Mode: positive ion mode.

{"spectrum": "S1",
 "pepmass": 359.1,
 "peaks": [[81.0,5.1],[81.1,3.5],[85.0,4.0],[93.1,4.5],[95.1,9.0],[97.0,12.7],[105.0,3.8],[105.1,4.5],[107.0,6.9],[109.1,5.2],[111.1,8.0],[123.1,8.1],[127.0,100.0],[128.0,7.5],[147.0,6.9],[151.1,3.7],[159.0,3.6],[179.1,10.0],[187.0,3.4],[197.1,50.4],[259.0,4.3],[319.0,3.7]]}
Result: [M+H]+ of C16H22O9; a weak lead is sweroside, C=CC1C(OC2OC(CO)C(O)C(O)C2O)OC=C2C(=O)OCCC21 or something close to it. Elutes at 2.1 min.
Possible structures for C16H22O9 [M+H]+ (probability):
- 56% sweroside, C=CC1C(OC2OC(CO)C(O)C(O)C2O)OC=C2C(=O)OCCC21
- 8% C=CC1CCOC(OC2OC(CO)C(O)C(O)C2O)C2=COC(=O)C21
- 4% C=CC1C2OC3OC(CO)C(O)C(O)C3OC(O2)C2C(=O)OCCC12 (in silico)
- 32% not listed

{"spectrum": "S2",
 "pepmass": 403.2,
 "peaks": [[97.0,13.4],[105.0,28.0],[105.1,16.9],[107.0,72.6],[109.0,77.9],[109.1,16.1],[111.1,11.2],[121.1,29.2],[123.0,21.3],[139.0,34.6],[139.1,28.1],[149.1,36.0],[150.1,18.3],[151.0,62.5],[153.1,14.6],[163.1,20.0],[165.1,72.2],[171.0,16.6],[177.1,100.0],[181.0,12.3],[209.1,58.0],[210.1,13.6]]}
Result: Ion formula probably C18H27O10+. Elutes at 2.4 min.
Possible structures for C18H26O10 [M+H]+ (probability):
- 19% COC(=O)C1=COC(OC2OC(CO)C(O)C(O)C2O)C2C(C)=CC(OC)C12
- 16% COC(=O)C1=COC(OC2OC(CO)C(O)C(O)C2O)C2(C)C(C)CC(=O)C12
- 65% not listed

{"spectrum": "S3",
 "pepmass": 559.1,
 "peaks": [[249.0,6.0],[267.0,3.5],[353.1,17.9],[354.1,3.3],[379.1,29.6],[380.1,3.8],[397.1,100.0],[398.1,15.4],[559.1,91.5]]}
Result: Ion formula probably C25H28NaO13+. Another ion of the same compound would help confirm this. Elutes at 2.4 min.

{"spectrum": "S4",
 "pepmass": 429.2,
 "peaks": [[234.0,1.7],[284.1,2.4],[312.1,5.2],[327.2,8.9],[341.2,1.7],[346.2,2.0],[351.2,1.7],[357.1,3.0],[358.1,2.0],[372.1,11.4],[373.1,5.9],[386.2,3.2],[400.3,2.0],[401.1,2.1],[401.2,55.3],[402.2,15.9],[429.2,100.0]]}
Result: Ion formula probably C27H29N2O3+. Elutes at 3.4 min.

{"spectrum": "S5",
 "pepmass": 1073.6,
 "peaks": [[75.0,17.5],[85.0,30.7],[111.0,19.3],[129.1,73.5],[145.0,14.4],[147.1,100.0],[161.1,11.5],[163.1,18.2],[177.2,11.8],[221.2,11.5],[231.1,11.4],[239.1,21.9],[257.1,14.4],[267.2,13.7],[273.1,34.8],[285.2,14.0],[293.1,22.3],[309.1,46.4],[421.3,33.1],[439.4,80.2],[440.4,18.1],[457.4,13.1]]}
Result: [M+H]+ of C54H88O21; a weak lead is CC1OC(OC2C(CO)OC(OC3C(O)C(C)OC(OC4CCC5(C)C(CCC6(C)C5C=CC57OCC8(CCC(C)(C)CC85)CCC67C)C4(C)CO)C3OC3OC(CO)C(O)C(O)C3O)C(O)C2O)C(O)C(O)C1O or something close to it. Elutes at 3.5 min.
Possible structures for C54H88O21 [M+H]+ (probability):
- 12% CC1OC(OC2C(CO)OC(OC3C(O)C(C)OC(OC4CCC5(C)C(CCC6(C)C5C=CC57OCC8(CCC(C)(C)CC85)CCC67C)C4(C)CO)C3OC3OC(CO)C(O)C(O)C3O)C(O)C2O)C(O)C(O)C1O
- 88% not listed

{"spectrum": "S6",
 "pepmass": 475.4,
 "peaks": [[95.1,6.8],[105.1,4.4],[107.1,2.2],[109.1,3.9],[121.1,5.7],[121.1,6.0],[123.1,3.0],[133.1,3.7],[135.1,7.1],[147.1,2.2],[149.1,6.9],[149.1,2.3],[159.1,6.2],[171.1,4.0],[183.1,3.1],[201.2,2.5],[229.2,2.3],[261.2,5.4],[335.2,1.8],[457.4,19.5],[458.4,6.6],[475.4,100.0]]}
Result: Ion formula probably C30H51O4+. Elutes at 3.6 min.

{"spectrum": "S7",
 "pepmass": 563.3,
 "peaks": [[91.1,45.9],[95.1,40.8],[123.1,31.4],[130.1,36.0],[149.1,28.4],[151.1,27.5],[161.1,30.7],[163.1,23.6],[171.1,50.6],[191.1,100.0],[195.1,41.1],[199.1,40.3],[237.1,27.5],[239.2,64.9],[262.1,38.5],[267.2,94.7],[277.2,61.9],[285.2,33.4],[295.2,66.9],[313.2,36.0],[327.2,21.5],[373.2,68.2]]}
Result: [M+H]+ of C30H42O10; best candidate, uncertain: CCCC(=O)OC1C(C)CC2(OC(C)=O)C(=O)C3(C)C4CC(C)(C)C(OC(C)=O)C4C(=O)C3(C)C(OC(C)=O)C12. Elutes at 3.7 min.
Possible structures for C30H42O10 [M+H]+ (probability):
- 60% CCCC(=O)OC1C(C)CC2(OC(C)=O)C(=O)C3(C)C4CC(C)(C)C(OC(C)=O)C4C(=O)C3(C)C(OC(C)=O)C12
- 40% not listed

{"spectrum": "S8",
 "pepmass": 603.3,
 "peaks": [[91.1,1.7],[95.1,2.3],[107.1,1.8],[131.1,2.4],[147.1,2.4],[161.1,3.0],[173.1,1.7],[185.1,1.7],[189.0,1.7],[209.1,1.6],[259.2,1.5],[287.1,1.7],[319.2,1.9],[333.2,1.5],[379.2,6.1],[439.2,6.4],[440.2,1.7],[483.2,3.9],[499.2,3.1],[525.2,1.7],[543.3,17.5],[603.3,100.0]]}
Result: Ion formula probably C30H44NaO11+. Elutes at 3.7 min.

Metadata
Instrument: Maxis II HD Bruker q-TOF
Run type: standard
Study: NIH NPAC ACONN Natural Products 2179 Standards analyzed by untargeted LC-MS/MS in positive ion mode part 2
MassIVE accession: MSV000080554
